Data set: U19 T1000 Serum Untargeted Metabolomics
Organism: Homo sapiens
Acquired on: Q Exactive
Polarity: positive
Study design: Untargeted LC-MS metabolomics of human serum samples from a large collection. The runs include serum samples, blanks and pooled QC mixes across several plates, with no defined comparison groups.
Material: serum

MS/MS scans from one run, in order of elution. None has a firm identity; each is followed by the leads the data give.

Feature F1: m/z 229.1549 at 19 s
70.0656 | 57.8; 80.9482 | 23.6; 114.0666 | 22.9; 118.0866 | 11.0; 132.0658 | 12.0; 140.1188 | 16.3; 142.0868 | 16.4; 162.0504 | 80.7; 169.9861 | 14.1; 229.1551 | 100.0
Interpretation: Tentative composition C11H21N2O3+. A better scan would help confirm this.

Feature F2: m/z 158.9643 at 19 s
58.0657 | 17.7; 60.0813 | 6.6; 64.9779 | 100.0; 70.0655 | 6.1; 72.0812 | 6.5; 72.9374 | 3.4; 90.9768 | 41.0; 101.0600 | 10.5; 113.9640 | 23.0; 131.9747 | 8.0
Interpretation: Reads as inorganic or metal-containing ion. A better scan would help confirm this.

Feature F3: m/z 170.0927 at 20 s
96.0684 | 36.2; 97.0763 | 13.7 C5H9N2+ loss of C2H3NO2; 100.1123 | 45.6; 109.0763 | 57.9 C6H9N2+ loss of CH3NO2; 124.0874 | 42.8 C6H10N3+ loss of CH2O2; 126.0302 | 14.6 C4H4N3O2+ loss of C3H8; 126.1030 | 26.4 C6H12N3+ loss of CO2; 141.0412 | 44.8; 152.0095 | 14.2; 170.0928 | 100.0 C7H12N3O2+ (precursor)
Interpretation: Tentatively 1-Methyl-L-histidine, Cn1cnc(CC(N)C(=O)O)c1 (C7H11N3O2, [M+H]+).
Possible structures for C7H11N3O2 [M+H]+ (probability): 1-Methyl-L-histidine, Cn1cnc(CC(N)C(=O)O)c1, p=0.51 | 3-methylhistidine, Cn1cncc1CC(N)C(=O)O, p=0.28 | not listed, p=0.21

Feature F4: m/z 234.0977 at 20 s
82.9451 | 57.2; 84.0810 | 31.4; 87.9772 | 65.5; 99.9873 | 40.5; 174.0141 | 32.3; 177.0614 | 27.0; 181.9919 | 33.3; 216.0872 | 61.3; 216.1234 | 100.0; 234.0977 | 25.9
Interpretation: Tentative composition C9H16NO6+. Another ion of the same compound would help confirm this. Some main peaks are unassigned, so the spectrum may be mixed.

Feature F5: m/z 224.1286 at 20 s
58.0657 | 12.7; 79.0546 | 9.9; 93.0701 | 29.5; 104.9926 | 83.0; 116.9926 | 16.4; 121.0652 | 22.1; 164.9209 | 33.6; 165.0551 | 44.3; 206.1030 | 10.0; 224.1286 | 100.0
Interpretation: Tentative composition C12H18NO3+.

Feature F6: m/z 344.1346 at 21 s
136.0763 | 31.4 C8H10NO+; 148.0761 | 30.3 C9H10NO+; 164.9210 | 13.9; 165.0551 | 41.9 C9H9O3+; 182.0818 | 32.2 C9H12NO3+; 226.0455 | 30.5; 280.1184 | 44.8 C14H18NO5+ loss of CH2O2 + H2O; 308.1134 | 62.4 C15H18NO6+ loss of 2 H2O; 326.1240 | 100.0 C15H20NO7+ loss of H2O; 327.1275 | 19.5
Interpretation: [M+H]+ of C15H21NO8; probably N-Fructosyl tyrosine, O=C(O)C(Cc1ccc(O)cc1)NCC1(O)OC(CO)C(O)C1O or a near isomer. Likely class: Carboxylic acids and derivatives.
Possible structures for C15H21NO8 [M+H]+ (probability): N-(1-deoxy-fructopyranos-1-yl)-tyrosine betaine, O=C(O)C(Cc1ccc(O)cc1)NCC1(O)OCC(O)C(O)C1O, p=0.18 | N-Fructosyl tyrosine, O=C(O)C(Cc1ccc(O)cc1)NCC1(O)OC(CO)C(O)C1O, p=0.17 | O=C(O)C(Cc1ccc(O)cc1)NCC(=O)C(O)C(O)C(O)CO, p=0.03 | not listed, p=0.62

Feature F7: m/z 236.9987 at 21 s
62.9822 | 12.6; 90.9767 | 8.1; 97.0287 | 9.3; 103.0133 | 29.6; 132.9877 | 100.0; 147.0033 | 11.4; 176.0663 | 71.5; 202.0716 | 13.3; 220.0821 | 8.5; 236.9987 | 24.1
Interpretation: Tentative composition C9H10KO3S+. Another ion of the same compound would help confirm this. Some main peaks are unassigned, so the spectrum may be mixed.

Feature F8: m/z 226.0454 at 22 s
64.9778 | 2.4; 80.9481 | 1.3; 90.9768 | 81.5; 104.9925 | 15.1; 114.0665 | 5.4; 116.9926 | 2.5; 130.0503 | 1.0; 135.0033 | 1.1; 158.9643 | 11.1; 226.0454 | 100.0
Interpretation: Reads as inorganic or metal-containing ion.

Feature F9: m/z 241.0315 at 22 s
62.9821 | 7.7; 74.0239 | 32.9 C2H4NO2+; 80.9481 | 9.2; 120.0117 | 59.0 C3H6NO2S+; 122.0272 | 34.8 C3H8NO2S+; 151.9838 | 83.4 C3H6NO2S2+ loss of C3H7NO2; 184.9802 | 100.0; 200.0773 | 15.0; 218.0878 | 9.0; 241.0318 | 26.6 C6H13N2O4S2+ (precursor)
Interpretation: C6H12N2O4S2, seen as [M+H]+; assigned to Cystine, NC(CSSCC(N)C(=O)O)C(=O)O. Likely class: Carboxylic acids and derivatives.
Possible structures for C6H12N2O4S2 [M+H]+ (probability): Cystine, NC(CSSCC(N)C(=O)O)C(=O)O, p=0.93 | not listed, p=0.07

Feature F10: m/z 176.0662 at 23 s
60.0562 | 12.7; 70.0655 | 17.8 C4H8N+; 112.0872 | 1.8; 113.0713 | 2.1; 116.0709 | 11.7; 117.0743 | 1.6; 130.0980 | 3.8; 158.0925 | 3.9; 159.0767 | 4.7; 176.0663 | 100.0 C5H10N3O4+ (precursor)
Interpretation: Tentative composition C5H10N3O4+. May be an in-source fragment.

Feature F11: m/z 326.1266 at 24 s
61.0112 | 6.9 C2H5S+; 80.9481 | 15.1; 87.0442 | 7.2 C4H7O2+; 119.0165 | 11.3 C4H7O2S+; 147.0478 | 100.0 C6H11O2S+; 191.0406 | 5.5; 242.0849 | 6.6 C11H16NO3S+ loss of CH8O4; 290.1060 | 5.8 C12H20NO5S+ loss of 2 H2O; 308.1168 | 28.0 C12H22NO6S+ loss of H2O; 326.1267 | 11.7 C12H24NO7S+ (precursor)
Interpretation: Likely formula C12H23NO7S ([M+H]+, ion C12H24NO7S+).

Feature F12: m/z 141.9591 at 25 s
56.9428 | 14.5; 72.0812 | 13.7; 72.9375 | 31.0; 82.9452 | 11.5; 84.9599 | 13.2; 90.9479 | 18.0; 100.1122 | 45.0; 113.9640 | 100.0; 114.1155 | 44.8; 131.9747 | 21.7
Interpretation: Reads as inorganic or metal-containing ion.

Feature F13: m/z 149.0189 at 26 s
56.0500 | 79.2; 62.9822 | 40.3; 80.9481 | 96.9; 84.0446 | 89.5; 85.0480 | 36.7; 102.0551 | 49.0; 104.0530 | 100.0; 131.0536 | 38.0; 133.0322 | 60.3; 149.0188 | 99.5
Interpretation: No confident match or formula.

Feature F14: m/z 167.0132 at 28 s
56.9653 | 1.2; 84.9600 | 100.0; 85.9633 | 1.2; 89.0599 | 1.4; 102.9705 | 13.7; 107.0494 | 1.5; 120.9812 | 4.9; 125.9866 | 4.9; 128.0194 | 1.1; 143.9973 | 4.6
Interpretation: Reads as inorganic or metal-containing ion.

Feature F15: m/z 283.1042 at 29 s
80.9481 | 18.5; 90.9768 | 6.0; 137.0462 | 6.6 C5H5N4O+; 150.0778 | 7.4; 151.0618 | 100.0 C6H7N4O+; 152.0571 | 14.2; 152.0650 | 5.6; 164.9210 | 8.2; 193.9086 | 2.4; 226.0466 | 2.8
Interpretation: Likely formula C11H14N4O5 ([M+H]+, ion C11H15N4O5+).
Possible structures for C11H14N4O5 [M+H]+ (probability): 1-Methylinosine, Cn1cnc2c(ncn2C2OC(CO)C(O)C2O)c1=O, p=0.20 | 6-O-methylinosine, COc1ncnc2c1ncn2C1OC(CO)C(O)C1O, p=0.15 | Cn1cnc(=O)c2ncn(C3OC(CO)C(O)C3O)c21, p=0.03 | dehydrocoformycin, O=C1CNC=Nc2c1ncn2C1OC(CO)C(O)C1O, p=0.03 | not listed, p=0.59
